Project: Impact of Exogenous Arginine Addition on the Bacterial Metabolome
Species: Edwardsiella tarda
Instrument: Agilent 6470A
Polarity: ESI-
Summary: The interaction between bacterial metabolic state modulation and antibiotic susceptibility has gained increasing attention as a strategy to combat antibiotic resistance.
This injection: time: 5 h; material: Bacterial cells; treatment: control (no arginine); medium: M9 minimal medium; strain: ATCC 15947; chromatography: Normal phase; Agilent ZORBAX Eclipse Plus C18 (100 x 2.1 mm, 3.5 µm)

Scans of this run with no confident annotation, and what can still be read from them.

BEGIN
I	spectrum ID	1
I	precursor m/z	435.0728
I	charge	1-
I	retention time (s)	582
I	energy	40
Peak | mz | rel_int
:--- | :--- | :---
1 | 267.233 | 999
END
Reads as multiply charged ion. Another ion of the same compound would help confirm this. Confidence 0.90. The spectrum may be mixed.

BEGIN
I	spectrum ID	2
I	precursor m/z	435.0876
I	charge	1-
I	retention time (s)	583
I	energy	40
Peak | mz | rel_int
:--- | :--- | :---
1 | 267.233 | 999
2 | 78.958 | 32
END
Reads as multiply charged ion. Another ion of the same compound would help confirm this. Confidence 0.90. The spectrum may be mixed.

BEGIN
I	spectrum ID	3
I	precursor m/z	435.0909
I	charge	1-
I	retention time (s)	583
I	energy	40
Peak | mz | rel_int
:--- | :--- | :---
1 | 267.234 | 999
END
Reads as multiply charged ion. Another ion of the same compound would help confirm this. Confidence 0.90. The spectrum may be mixed.

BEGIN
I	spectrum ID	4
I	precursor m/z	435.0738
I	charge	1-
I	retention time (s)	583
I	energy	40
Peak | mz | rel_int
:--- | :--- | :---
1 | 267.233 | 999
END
Reads as multiply charged ion. Another ion of the same compound would help confirm this. Confidence 0.90. The spectrum may be mixed.

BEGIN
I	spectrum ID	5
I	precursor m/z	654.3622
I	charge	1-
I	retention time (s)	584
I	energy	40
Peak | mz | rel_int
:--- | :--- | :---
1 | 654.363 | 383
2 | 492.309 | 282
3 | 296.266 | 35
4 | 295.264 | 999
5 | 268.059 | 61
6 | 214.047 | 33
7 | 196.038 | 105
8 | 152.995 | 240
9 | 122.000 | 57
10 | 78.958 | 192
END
Losses from the precursor: C6H10O5 to 492.309. Tentative formulas, best first: C30H57NO12P- (score 0.71, explains 91%). If right, neutral C30H58NO12P, [M-H]-. Assuming C30H57NO12P-: peaks explained: 492.309 C24H47NO7P-, 295.264 C19H35O2-, 196.038 C5H11NO5P-, 152.995 C3H6O5P-, 122.000 C2H5NO3P-, 78.958 O3P-. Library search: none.

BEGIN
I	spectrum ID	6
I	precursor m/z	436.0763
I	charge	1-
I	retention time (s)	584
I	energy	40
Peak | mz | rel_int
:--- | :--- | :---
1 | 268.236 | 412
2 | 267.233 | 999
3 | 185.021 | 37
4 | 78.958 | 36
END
Reads as multiply charged ion. Another ion of the same compound would help confirm this. Confidence 0.90. The spectrum may be mixed.

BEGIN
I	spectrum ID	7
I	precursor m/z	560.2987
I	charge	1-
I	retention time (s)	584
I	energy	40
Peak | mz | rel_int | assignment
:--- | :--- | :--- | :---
1 | 560.299 | 773 | precursor
2 | 292.059 | 174 | 
3 | 268.236 | 32 | 
4 | 267.233 | 999 | C17H31O2-
5 | 152.995 | 681 | C3H6O5P-
6 | 96.968 | 53 | H2O4P-
7 | 78.958 | 463 | O3P-
END
Likely formula C27H48NO9P ([M-H]-, ion C27H47NO9P-). Confidence 0.74.

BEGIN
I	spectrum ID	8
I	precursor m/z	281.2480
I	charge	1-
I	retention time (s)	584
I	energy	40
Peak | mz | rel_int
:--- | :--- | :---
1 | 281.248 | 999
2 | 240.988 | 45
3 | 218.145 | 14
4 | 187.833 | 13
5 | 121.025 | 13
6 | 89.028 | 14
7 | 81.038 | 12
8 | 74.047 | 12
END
Ion formula probably C18H33O2-. May be an in-source fragment.

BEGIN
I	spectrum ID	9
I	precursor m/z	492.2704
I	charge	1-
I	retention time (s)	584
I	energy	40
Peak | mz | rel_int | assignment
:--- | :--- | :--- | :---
1 | 492.268 | 473 | precursor
2 | 295.264 | 312 | C19H35O2-
3 | 281.249 | 154 | C18H33O2-
4 | 267.233 | 999 | C17H31O2-
5 | 227.201 | 60 | C14H27O2-
6 | 224.033 | 41 | 
7 | 218.267 | 51 | 
8 | 152.995 | 274 | C3H6O5P-
9 | 78.958 | 197 | O3P-
END
[M-H]- of C23H44NO8P; a weak lead is CCCCCCC=CCCCCCCCC(=O)OCC(O)COP(=O)(O)OCCNC(C)=O or something close to it. Confidence 0.51.

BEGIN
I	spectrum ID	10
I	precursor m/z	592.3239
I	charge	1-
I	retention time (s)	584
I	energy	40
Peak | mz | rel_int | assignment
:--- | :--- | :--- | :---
1 | 592.326 | 559 | precursor
2 | 560.297 | 48 | C27H47NO9P- loss of CH4O
3 | 292.060 | 112 | 
4 | 268.236 | 46 | 
5 | 267.233 | 999 | C17H31O2-
6 | 217.753 | 86 | 
7 | 152.995 | 378 | C3H6O5P-
8 | 78.958 | 298 | O3P-
END
Likely formula C28H52NO10P ([M-H]-, ion C28H51NO10P-). Likely class: Glycerophospholipids. Confidence 0.88.
Possible structures for C28H52NO10P [M-H]- (probability): CCCCCCCC=CCCCCCCCC(=O)OCC(O)COP(=O)(O)OCC(NC(=O)CCCC)C(=O)O (28%); CCCCCCCC=CCCCCCCCC(=O)NC(COP(=O)(O)OCC(O)COC(=O)CCCC)C(=O)O (7%); CCCCCCCCC=CCCCCCCCC(=O)OCC(O)COP(=O)(O)OCC(NC(=O)CCC)C(=O)O (5%); CCCCCCC=CCCCCCCCC(=O)OCC(O)COP(=O)(O)OCC(NC(=O)CCCCC)C(=O)O (3%); other (57%)

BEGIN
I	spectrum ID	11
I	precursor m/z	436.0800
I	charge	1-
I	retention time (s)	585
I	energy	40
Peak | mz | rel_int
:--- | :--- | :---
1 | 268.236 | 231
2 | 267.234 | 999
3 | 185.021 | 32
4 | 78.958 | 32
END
Reads as multiply charged ion. Another ion of the same compound would help confirm this. Confidence 0.90.

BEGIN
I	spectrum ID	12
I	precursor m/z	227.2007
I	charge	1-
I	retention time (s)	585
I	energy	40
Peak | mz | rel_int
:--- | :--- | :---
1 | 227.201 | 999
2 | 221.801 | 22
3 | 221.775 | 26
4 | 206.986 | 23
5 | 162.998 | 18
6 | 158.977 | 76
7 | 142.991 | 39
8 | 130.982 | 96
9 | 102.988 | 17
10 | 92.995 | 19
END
Ion formula probably C14H27O2-. May be an in-source fragment.

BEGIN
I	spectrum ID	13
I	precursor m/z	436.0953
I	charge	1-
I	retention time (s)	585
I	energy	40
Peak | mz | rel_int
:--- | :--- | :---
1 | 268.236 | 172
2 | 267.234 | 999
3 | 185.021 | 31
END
Reads as multiply charged ion. Another ion of the same compound would help confirm this. Confidence 0.90. The spectrum may be mixed.

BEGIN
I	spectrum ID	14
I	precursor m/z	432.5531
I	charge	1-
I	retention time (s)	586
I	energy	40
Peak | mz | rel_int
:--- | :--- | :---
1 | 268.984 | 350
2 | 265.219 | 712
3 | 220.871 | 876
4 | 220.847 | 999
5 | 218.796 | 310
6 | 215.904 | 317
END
Reads as inorganic or metal-containing ion. Confidence 0.65.

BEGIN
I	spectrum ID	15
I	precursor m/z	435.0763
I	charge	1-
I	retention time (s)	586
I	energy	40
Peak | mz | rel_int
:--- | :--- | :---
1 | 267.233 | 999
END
Reads as multiply charged ion. Another ion of the same compound would help confirm this. Confidence 0.90. The spectrum may be mixed.

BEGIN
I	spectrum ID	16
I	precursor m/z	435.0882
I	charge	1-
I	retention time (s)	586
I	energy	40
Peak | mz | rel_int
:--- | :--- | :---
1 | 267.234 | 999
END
Reads as multiply charged ion. Another ion of the same compound would help confirm this. Confidence 0.90.

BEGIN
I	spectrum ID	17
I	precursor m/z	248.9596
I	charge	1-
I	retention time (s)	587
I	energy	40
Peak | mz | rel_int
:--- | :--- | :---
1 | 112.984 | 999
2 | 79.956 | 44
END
Likely salt cluster ion: C4O4F6Na-. Confidence 0.97.

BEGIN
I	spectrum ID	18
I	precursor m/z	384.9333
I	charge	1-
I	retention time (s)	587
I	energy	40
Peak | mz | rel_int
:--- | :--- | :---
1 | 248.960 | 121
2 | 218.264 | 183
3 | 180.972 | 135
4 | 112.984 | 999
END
Likely salt cluster ion: C6O6F9Na2-. Confidence 0.96.

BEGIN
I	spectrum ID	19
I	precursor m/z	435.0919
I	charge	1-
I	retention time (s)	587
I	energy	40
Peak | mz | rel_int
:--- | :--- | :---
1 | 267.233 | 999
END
Reads as multiply charged ion. Another ion of the same compound would help confirm this. Confidence 0.90. The spectrum may be mixed.

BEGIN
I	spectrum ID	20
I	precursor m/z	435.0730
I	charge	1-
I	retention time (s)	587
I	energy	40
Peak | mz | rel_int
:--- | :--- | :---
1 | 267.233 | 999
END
Reads as multiply charged ion. Another ion of the same compound would help confirm this. Confidence 0.90. The spectrum may be mixed.

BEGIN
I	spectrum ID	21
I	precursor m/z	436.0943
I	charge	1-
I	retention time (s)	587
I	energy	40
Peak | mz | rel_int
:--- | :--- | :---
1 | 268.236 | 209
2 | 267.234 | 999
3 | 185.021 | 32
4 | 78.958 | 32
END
Reads as multiply charged ion. Another ion of the same compound would help confirm this. Confidence 0.90. The spectrum may be mixed.

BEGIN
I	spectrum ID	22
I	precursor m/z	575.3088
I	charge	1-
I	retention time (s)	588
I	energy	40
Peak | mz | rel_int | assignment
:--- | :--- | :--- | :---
1 | 575.311 | 715 | precursor
2 | 421.236 | 139 | 
3 | 307.070 | 182 | 
4 | 268.235 | 52 | 
5 | 267.233 | 833 | C17H31O2-
6 | 217.802 | 67 | 
7 | 152.995 | 999 | C3H6O5P-
8 | 116.927 | 189 | 
9 | 96.968 | 56 | H2O4P-
10 | 78.958 | 556 | O3P-
END
Ion formula probably C27H48N2O9P-. Confidence 0.75.

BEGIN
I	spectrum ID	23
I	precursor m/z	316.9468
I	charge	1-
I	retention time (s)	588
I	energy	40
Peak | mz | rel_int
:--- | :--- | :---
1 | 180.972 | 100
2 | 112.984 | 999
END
Likely salt cluster ion: C5HO6F6Na2-. Confidence 0.95.

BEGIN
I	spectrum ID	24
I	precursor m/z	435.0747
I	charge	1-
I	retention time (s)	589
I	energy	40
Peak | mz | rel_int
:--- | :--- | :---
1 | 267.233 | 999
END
Reads as multiply charged ion. Another ion of the same compound would help confirm this. Confidence 0.90. The spectrum may be mixed.

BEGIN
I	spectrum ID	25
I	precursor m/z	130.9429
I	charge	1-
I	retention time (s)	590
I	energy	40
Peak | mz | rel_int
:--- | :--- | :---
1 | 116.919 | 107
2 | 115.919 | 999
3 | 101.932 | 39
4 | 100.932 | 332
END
Reads as inorganic or metal-containing ion. Confidence 0.80.

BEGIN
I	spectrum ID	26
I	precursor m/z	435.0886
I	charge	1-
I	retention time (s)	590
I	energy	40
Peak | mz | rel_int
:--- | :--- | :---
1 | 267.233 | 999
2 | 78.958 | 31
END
Reads as multiply charged ion. Another ion of the same compound would help confirm this. Confidence 0.90. The spectrum may be mixed.

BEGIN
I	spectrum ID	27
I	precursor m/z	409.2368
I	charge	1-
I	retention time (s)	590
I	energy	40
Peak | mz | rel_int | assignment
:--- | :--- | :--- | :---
1 | 409.235 | 300 | precursor
2 | 255.233 | 37 | 
3 | 241.217 | 159 | C15H29O2-
4 | 152.995 | 999 | C3H6O5P-
5 | 96.968 | 47 | H2O4P-
6 | 78.958 | 537 | O3P-
END
Probably LPA 16:0, C19H39O7P, as [M-H]-. Confidence 0.84.

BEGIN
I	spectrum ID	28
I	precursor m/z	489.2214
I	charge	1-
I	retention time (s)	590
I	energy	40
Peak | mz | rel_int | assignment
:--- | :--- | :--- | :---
1 | 422.238 | 41 | 
2 | 421.235 | 718 | C20H38O7P- loss of CHNaO2
3 | 254.221 | 34 | 
4 | 253.217 | 999 | C16H29O2-
5 | 218.262 | 91 | 
6 | 218.189 | 33 | 
7 | 167.010 | 36 | 
8 | 152.995 | 432 | 
9 | 110.984 | 48 | 
10 | 78.958 | 314 | O3P-
END
Likely formula C20H39O7P ([M-H+HCOONa]-, ion C21H39NaO9P-). Another ion of the same compound would help confirm this. Confidence 0.85.

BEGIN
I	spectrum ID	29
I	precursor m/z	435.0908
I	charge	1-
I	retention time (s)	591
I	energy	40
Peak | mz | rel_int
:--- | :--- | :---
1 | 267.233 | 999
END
Reads as multiply charged ion. Another ion of the same compound would help confirm this. Confidence 0.90. The spectrum may be mixed.

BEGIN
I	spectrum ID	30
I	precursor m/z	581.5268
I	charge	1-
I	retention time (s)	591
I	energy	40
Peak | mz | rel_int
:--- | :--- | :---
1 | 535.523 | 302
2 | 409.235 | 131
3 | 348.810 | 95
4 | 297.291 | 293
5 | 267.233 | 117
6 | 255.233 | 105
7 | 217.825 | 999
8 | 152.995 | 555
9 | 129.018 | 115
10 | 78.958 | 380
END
Ion formula probably C35H69N2O4-. This scan alone may not settle the call.

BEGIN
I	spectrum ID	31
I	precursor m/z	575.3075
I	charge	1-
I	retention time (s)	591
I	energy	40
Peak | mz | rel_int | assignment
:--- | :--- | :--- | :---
1 | 575.311 | 619 | precursor
2 | 421.237 | 131 | C23H36NO4P-•
3 | 307.069 | 177 | 
4 | 268.236 | 46 | 
5 | 267.233 | 839 | C17H31O2-
6 | 217.821 | 105 | 
7 | 152.995 | 999 | C3H6O5P-
8 | 116.927 | 223 | 
9 | 96.968 | 56 | 
10 | 78.958 | 634 | O3P-
END
Ion formula probably C27H48N2O9P-. Confidence 0.75.

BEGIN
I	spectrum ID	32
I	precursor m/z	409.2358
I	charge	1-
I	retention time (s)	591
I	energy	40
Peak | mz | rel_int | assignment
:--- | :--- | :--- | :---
1 | 409.235 | 307 | precursor
2 | 255.232 | 35 | 
3 | 241.217 | 120 | C15H29O2-
4 | 152.995 | 999 | C3H6O5P-
5 | 96.968 | 50 | H2O4P-
6 | 78.958 | 555 | O3P-
END
Probably LPA 16:0, C19H39O7P, as [M-H]-. Confidence 0.84.

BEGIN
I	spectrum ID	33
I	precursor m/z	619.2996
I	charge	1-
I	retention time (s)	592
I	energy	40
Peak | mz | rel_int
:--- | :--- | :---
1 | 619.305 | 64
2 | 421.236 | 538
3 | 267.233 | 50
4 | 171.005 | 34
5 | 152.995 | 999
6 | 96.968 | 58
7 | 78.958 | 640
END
Tentative formulas, best first: C33H48O9P- (score 0.19, explains 82%). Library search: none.

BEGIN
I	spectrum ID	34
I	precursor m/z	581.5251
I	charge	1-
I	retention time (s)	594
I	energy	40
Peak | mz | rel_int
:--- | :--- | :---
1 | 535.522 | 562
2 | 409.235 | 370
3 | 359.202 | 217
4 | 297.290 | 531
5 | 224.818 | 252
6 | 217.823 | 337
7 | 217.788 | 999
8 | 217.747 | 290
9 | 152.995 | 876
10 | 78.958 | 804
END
Ion formula probably C35H69N2O4-. Much of the strong signal is not assigned to this ion.
